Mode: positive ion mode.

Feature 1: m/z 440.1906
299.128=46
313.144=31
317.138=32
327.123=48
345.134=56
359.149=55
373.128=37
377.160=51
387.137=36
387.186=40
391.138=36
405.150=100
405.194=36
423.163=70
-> C21H30NO9+; most likely C21H26O9 as [M+NH4]+. No structure assigned. Confidence 0.97. Eluted at 6.0 min.
Fragment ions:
- 299.128 C18H19O4+
- 313.144 C19H21O4+
- 317.138 C18H21O5+
- 327.123 C19H19O5+
- 345.134 C19H21O6+ loss of C2H9NO3
- 359.149 C20H23O6+ loss of CH7NO3
- 373.128 C20H21O7+ loss of CH9NO2
- 377.160 C20H25O7+ loss of CH5NO2
- 391.138 C20H23O8+ loss of CH7NO

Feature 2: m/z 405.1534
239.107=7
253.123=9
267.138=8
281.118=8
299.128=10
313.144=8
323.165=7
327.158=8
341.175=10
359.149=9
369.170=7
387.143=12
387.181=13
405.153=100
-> Composition C21H25O8+; not identified further. May be an in-source fragment. Confidence 0.93. Eluted at 6.0 min.
Fragment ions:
- 239.107 C16H15O2+
- 253.123 C17H17O2+
- 267.138 C18H19O2+
- 281.118 C18H17O3+
- 299.128 C18H19O4+
- 313.144 C19H21O4+ loss of C2H4O4
- 359.149 C20H23O6+ loss of CH2O2
- 387.143 C21H23O7+ loss of H2O
- 405.153 precursor

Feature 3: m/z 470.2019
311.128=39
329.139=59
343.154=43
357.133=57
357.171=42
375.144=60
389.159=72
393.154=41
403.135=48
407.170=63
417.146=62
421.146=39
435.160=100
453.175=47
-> C22H32NO10+; most likely C22H28O10 as [M+NH4]+. No structure assigned. Confidence 0.95. Eluted at 6.1 min.
Fragment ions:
- 311.128 C19H19O4+
- 329.139 C19H21O5+
- 343.154 C20H23O5+
- 357.133 C20H21O6+
- 375.144 C20H23O7+ loss of C2H9NO3
- 389.159 C21H25O7+ loss of CH7NO3
- 393.154 C20H25O8+ loss of C2H7NO2
- 407.170 C21H27O8+ loss of CH5NO2
- 453.175 C22H29O10+ loss of NH3

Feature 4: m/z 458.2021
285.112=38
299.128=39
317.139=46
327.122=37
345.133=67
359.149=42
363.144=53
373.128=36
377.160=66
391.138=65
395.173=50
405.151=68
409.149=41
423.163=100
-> C21H32NO10+; most likely C21H28O10 as [M+NH4]+. No structure assigned. Confidence 0.97. Eluted at 6.0 min.
Fragment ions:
- 299.128 C18H19O4+
- 317.139 C18H21O5+
- 327.122 C19H19O5+
- 345.133 C19H21O6+
- 359.149 C20H23O6+ loss of CH9NO4
- 363.144 C19H23O7+ loss of C2H9NO3
- 373.128 C20H21O7+ loss of CH11NO3
- 377.160 C20H25O7+ loss of CH7NO3
- 391.138 C20H23O8+ loss of CH9NO2
- 409.149 C20H25O9+ loss of CH7NO

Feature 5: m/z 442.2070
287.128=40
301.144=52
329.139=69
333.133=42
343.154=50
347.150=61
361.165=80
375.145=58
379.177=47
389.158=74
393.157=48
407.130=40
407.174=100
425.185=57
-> C21H32NO9+; most likely C21H28O9 as [M+NH4]+. No structure assigned. Confidence 0.95. Eluted at 6.1 min.
Fragment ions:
- 301.144 C18H21O4+
- 329.139 C19H21O5+
- 333.133 C18H21O6+
- 343.154 C20H23O5+ loss of CH9NO4
- 347.150 C19H23O6+ loss of C2H9NO3
- 361.165 C20H25O6+ loss of CH7NO3
- 375.145 C20H23O7+ loss of CH9NO2
- 389.158 C21H25O7+ loss of 2 H2O + NH3

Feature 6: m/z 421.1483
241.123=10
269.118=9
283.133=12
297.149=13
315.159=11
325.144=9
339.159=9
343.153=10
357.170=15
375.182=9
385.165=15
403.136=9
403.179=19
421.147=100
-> Best ion formula, uncertain: C21H25O9+. A better scan would help confirm this. Confidence 0.86. Eluted at 6.0 min.
Fragment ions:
- 241.123 C16H17O2+
- 269.118 C17H17O3+
- 283.133 C18H19O3+
- 297.149 C19H21O3+
- 315.159 C19H23O4+
- 325.144 C20H21O4+ loss of CH4O5
- 343.153 C20H23O5+ loss of CH2O4
- 421.147 precursor

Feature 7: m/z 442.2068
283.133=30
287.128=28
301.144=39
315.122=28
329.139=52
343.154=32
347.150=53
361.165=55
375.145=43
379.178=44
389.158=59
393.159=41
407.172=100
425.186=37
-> C21H32NO9+; most likely C21H28O9 as [M+NH4]+. No structure assigned. Confidence 0.95. Eluted at 6.2 min.
Fragment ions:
- 283.133 C18H19O3+
- 301.144 C18H21O4+
- 315.122 C18H19O5+
- 329.139 C19H21O5+
- 343.154 C20H23O5+ loss of CH9NO4
- 347.150 C19H23O6+ loss of C2H9NO3
- 361.165 C20H25O6+ loss of CH7NO3

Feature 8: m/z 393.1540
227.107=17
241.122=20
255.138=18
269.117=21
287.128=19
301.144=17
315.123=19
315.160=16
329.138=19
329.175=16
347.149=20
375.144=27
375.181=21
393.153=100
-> C20H25O8+; most likely C20H24O8 as [M+H]+. No structure assigned. Confidence 0.81. Eluted at 6.0 min.
Fragment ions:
- 227.107 C15H15O2+
- 241.122 C16H17O2+
- 255.138 C17H19O2+
- 269.117 C17H17O3+
- 287.128 C17H19O4+
- 301.144 C18H21O4+ loss of C2H4O4
- 315.123 C18H19O5+ loss of C2H6O3
- 315.160 C19H23O4+ loss of CH2O4
- 329.138 C19H21O5+ loss of CH2O2 + H2O
- 347.149 C19H23O6+ loss of CH2O2
- 375.144 C20H23O7+ loss of H2O
- 393.153 precursor

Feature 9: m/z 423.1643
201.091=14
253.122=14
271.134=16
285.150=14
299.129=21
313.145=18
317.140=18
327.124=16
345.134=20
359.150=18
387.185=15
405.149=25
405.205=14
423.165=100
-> C21H27O9+; most likely C21H26O9 as [M+H]+. No structure assigned. Eluted at 6.0 min.

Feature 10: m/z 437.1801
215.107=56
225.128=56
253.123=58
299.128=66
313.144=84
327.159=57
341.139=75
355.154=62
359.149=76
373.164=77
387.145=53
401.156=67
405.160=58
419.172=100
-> C22H29O9+; most likely C22H28O9 as [M+H]+. No structure assigned. Confidence 0.92. Eluted at 6.0 min.
Fragment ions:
- 215.107 C14H15O2+
- 225.128 C16H17O+
- 253.123 C17H17O2+
- 299.128 C18H19O4+
- 313.144 C19H21O4+
- 327.159 C20H23O4+
- 341.139 C20H21O5+ loss of C2H8O4
- 355.154 C21H23O5+ loss of CH6O4
- 359.149 C20H23O6+ loss of C2H6O3
- 373.164 C21H25O6+ loss of CH2O2 + H2O

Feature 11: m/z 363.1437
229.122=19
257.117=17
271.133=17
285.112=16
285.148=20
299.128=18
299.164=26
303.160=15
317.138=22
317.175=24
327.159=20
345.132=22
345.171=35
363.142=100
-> C19H23O7+; most likely C19H22O7 as [M+H]+. No structure assigned. Confidence 0.89. Eluted at 6.1 min.
Fragment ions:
- 229.122 C15H17O2+
- 257.117 C16H17O3+
- 271.133 C17H19O3+ loss of C2H4O4
- 285.112 C17H17O4+ loss of C2H6O3
- 285.148 C18H21O3+ loss of CH2O4
- 299.128 C18H19O4+ loss of CH2O2 + H2O
- 317.138 C18H21O5+ loss of CH2O2
- 363.142 precursor

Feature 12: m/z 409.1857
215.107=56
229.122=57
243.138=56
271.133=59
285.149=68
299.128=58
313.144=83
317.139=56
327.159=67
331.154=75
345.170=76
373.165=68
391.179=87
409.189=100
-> C21H29O8+; most likely C21H28O8 as [M+H]+. No structure assigned. Confidence 0.96. Eluted at 6.2 min.
Fragment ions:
- 215.107 C14H15O2+
- 229.122 C15H17O2+
- 243.138 C16H19O2+
- 271.133 C17H19O3+
- 285.149 C18H21O3+
- 299.128 C18H19O4+
- 313.144 C19H21O4+ loss of C2H8O4
- 317.139 C18H21O5+ loss of C3H8O3
- 327.159 C20H23O4+ loss of CH6O4
- 331.154 C19H23O5+ loss of C2H6O3
- 345.170 C20H25O5+ loss of CH2O2 + H2O
- 373.165 C21H25O6+ loss of 2 H2O
- 409.189 precursor

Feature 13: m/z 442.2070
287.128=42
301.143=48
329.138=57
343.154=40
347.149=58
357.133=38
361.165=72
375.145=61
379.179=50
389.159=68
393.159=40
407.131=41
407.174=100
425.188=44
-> C21H32NO9+; most likely C21H28O9 as [M+NH4]+. No structure assigned. Confidence 0.97. Eluted at 5.9 min.
Fragment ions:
- 301.143 C18H21O4+
- 329.138 C19H21O5+
- 343.154 C20H23O5+ loss of CH9NO4
- 347.149 C19H23O6+ loss of C2H9NO3
- 357.133 C20H21O6+ loss of CH11NO3
- 361.165 C20H25O6+ loss of CH7NO3
- 375.145 C20H23O7+ loss of CH9NO2
- 389.159 C21H25O7+ loss of 2 H2O + NH3

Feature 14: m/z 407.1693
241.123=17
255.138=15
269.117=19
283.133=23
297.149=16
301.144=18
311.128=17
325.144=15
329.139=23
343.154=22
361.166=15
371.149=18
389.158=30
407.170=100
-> C21H27O8+; most likely C21H26O8 as [M+H]+. No structure assigned. Confidence 0.93. Eluted at 5.9 min.
Fragment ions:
- 241.123 C16H17O2+
- 255.138 C17H19O2+
- 269.117 C17H17O3+
- 283.133 C18H19O3+
- 297.149 C19H21O3+
- 301.144 C18H21O4+
- 311.128 C19H19O4+ loss of C2H8O4
- 325.144 C20H21O4+ loss of CH6O4
- 329.139 C19H21O5+ loss of C2H6O3
- 343.154 C20H23O5+ loss of CH2O2 + H2O
- 371.149 C21H23O6+ loss of 2 H2O
- 407.170 precursor

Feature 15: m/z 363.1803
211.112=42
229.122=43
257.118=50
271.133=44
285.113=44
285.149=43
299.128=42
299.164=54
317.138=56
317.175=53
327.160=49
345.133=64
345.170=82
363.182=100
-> C20H27O6+; most likely C20H26O6 as [M+H]+. No structure assigned. Confidence 0.88. Eluted at 6.1 min.
Fragment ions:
- 211.112 C15H15O+
- 229.122 C15H17O2+
- 257.118 C16H17O3+
- 271.133 C17H19O3+ loss of C3H8O3
- 285.113 C17H17O4+ loss of C3H10O2
- 285.149 C18H21O3+ loss of C2H6O3
- 299.128 C18H19O4+ loss of C2H8O2
- 299.164 C19H23O3+ loss of CH2O2 + H2O
- 317.138 C18H21O5+ loss of C2H6O
- 317.175 C19H25O4+ loss of CH2O2
- 327.160 C20H23O4+ loss of 2 H2O
- 345.170 C20H25O5+ loss of H2O
- 363.182 precursor

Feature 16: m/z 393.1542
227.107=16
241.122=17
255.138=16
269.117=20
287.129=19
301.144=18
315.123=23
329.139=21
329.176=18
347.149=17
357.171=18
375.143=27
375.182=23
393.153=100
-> C20H25O8+; most likely C20H24O8 as [M+H]+. No structure assigned. Confidence 0.90. Eluted at 6.2 min.
Fragment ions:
- 227.107 C15H15O2+
- 241.122 C16H17O2+
- 255.138 C17H19O2+
- 269.117 C17H17O3+
- 287.129 C17H19O4+
- 301.144 C18H21O4+ loss of C2H4O4
- 315.123 C18H19O5+ loss of C2H6O3
- 329.139 C19H21O5+ loss of CH2O2 + H2O
- 347.149 C19H23O6+ loss of CH2O2
- 375.143 C20H23O7+ loss of H2O
- 393.153 precursor

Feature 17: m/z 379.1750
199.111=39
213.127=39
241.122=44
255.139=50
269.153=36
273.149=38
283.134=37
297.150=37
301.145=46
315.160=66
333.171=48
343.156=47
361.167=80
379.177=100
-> C20H27O7+; most likely C20H26O7 as [M+H]+. No structure assigned. Confidence 0.88. Eluted at 6.0 min.
Fragment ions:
- 199.111 C14H15O+
- 213.127 C15H17O+
- 241.122 C16H17O2+
- 255.139 C17H19O2+
- 269.153 C18H21O2+
- 273.149 C17H21O3+
- 379.177 precursor

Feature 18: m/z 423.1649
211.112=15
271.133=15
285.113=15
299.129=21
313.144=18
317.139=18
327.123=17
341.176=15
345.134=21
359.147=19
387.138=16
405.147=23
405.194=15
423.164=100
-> C21H27O9+; most likely C21H26O9 as [M+H]+. No structure assigned. Confidence 0.86. Eluted at 6.1 min.
Fragment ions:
- 211.112 C15H15O+
- 271.133 C17H19O3+
- 285.113 C17H17O4+
- 299.129 C18H19O4+
- 313.144 C19H21O4+
- 317.139 C18H21O5+
- 327.123 C19H19O5+ loss of C2H8O4
- 423.164 precursor

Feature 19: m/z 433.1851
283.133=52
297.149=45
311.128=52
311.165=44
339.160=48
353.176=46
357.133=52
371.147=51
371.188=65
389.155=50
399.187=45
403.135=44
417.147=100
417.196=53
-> C23H29O8+; most likely C23H28O8 as [M+H]+. No structure assigned. A better scan would help confirm this. Confidence 0.72. Eluted at 6.1 min.
Structure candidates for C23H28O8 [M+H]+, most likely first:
- Salvinorin A, COC(=O)C1CC(OC(C)=O)C(=O)C2C1(C)CCC1C(=O)OC(c3ccoc3)CC12C (0.36)
- CC1(C)OC(=O)C=CC2(C)C1CC(=O)C1(C)C2CCC2(C)C(C(=O)O)OC(=O)C3OC321 (0.05)
- not listed (0.59)
Fragment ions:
- 283.133 C18H19O3+
- 297.149 C19H21O3+
- 311.128 C19H19O4+
- 311.165 C20H23O3+
- 353.176 C22H25O4+ loss of CH4O4
- 357.133 C20H21O6+ loss of C3H8O2

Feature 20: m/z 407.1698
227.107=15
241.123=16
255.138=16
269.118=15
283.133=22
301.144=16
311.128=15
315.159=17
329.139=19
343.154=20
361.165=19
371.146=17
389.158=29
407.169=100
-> C21H27O8+; most likely C21H26O8 as [M+H]+. No structure assigned. Confidence 0.81. Eluted at 6.2 min.
Fragment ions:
- 227.107 C15H15O2+
- 241.123 C16H17O2+
- 255.138 C17H19O2+
- 269.118 C17H17O3+
- 283.133 C18H19O3+
- 301.144 C18H21O4+
- 311.128 C19H19O4+ loss of C2H8O4
- 315.159 C19H23O4+ loss of C2H4O4
- 329.139 C19H21O5+ loss of C2H6O3
- 343.154 C20H23O5+ loss of CH2O2 + H2O
- 361.165 C20H25O6+ loss of CH2O2
- 407.169 precursor

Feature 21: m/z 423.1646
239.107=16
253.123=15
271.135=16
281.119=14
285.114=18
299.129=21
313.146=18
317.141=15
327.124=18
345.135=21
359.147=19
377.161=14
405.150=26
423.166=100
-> Composition C21H27O9+; not identified further. A better scan would help confirm this. Eluted at 5.9 min.

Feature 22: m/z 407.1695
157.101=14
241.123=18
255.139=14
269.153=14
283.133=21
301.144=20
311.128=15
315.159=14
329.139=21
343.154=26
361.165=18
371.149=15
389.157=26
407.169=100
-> C21H27O8+; most likely C21H26O8 as [M+H]+. No structure assigned. Confidence 0.93. Eluted at 6.1 min.
Fragment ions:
- 157.101 C12H13+
- 241.123 C16H17O2+
- 269.153 C18H21O2+
- 283.133 C18H19O3+
- 301.144 C18H21O4+
- 311.128 C19H19O4+ loss of C2H8O4
- 315.159 C19H23O4+ loss of C2H4O4
- 329.139 C19H21O5+ loss of C2H6O3
- 343.154 C20H23O5+ loss of CH2O2 + H2O
- 361.165 C20H25O6+ loss of CH2O2
- 371.149 C21H23O6+ loss of 2 H2O
- 407.169 precursor

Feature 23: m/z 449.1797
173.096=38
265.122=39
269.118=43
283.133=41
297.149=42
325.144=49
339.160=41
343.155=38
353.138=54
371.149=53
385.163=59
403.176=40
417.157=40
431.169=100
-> Best ion formula, uncertain: C23H29O9+. Confidence 0.75. Eluted at 6.0 min.
Fragment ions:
- 173.096 C12H13O+
- 265.122 C18H17O2+
- 269.118 C17H17O3+
- 283.133 C18H19O3+
- 297.149 C19H21O3+
- 325.144 C20H21O4+
- 339.160 C21H23O4+
- 343.155 C20H23O5+
- 353.138 C21H21O5+ loss of C2H8O4
- 371.149 C21H23O6+ loss of C2H6O3
- 403.176 C22H27O7+ loss of CH2O2
- 431.169 C23H27O8+ loss of H2O

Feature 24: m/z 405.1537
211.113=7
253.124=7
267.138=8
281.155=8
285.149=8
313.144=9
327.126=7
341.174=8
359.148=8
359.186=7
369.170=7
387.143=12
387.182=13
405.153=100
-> Composition C21H25O8+; not identified further. A better scan would help confirm this. Confidence 0.94. Eluted at 6.2 min.
Fragment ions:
- 211.113 C15H15O+
- 267.138 C18H19O2+
- 281.155 C19H21O2+
- 285.149 C18H21O3+
- 313.144 C19H21O4+ loss of C2H4O4
- 359.148 C20H23O6+ loss of CH2O2
- 387.143 C21H23O7+ loss of H2O
- 405.153 precursor

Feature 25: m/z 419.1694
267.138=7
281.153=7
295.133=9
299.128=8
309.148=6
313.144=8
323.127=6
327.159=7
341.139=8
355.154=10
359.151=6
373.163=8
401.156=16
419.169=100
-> Composition C22H27O8+; not identified further. A better scan would help confirm this. Confidence 0.92. Eluted at 6.1 min.
Fragment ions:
- 267.138 C18H19O2+
- 281.153 C19H21O2+
- 295.133 C19H19O3+
- 299.128 C18H19O4+
- 309.148 C20H21O3+
- 313.144 C19H21O4+
- 323.127 C20H19O4+ loss of C2H8O4
- 327.159 C20H23O4+ loss of C2H4O4
- 341.139 C20H21O5+ loss of C2H6O3
- 355.154 C21H23O5+ loss of CH2O2 + H2O
- 419.169 precursor

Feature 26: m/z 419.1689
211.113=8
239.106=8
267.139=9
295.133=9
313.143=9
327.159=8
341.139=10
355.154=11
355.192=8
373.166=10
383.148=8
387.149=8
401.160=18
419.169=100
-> Reads as calcium adduct ion (CaC16H31N2O8+). Confidence 0.66. Eluted at 6.0 min.

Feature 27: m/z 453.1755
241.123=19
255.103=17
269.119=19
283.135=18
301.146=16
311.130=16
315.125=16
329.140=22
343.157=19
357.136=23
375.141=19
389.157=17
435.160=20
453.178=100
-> Composition C22H29O10+; not identified further. A better scan would help confirm this. Eluted at 6.1 min.

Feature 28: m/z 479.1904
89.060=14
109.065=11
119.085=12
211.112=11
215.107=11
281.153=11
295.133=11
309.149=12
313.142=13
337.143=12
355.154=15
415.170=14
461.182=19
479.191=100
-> Best ion formula, uncertain: C24H31O10+. Confidence 0.80. Eluted at 6.2 min.
Fragment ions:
- 89.060 C4H9O2+
- 109.065 C7H9O+
- 119.085 C9H11+
- 211.112 C15H15O+
- 215.107 C14H15O2+
- 281.153 C19H21O2+
- 295.133 C19H19O3+
- 309.149 C20H21O3+
- 337.143 C21H21O4+
- 355.154 C21H23O5+
- 479.191 precursor

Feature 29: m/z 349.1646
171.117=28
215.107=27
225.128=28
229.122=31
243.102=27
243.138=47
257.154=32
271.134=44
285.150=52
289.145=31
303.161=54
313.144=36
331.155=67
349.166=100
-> C19H25O6+; most likely C19H24O6 as [M+H]+. No structure assigned. Confidence 0.91. Eluted at 6.2 min.
Fragment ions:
- 171.117 C13H15+
- 215.107 C14H15O2+
- 225.128 C16H17O+
- 229.122 C15H17O2+
- 243.102 C15H15O3+
- 243.138 C16H19O2+
- 257.154 C17H21O2+ loss of C2H4O4
- 349.166 precursor

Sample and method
Source given for the study: environmental samples
MS platform: Q Exactive
Study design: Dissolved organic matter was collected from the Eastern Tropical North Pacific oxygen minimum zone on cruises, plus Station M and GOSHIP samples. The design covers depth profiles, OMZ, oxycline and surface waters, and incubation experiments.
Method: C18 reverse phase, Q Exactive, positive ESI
Extract: solid phase extraction (PPL), methanol
Material: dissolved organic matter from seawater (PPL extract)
Study: Lab ETNP 2017 and 2018
Repository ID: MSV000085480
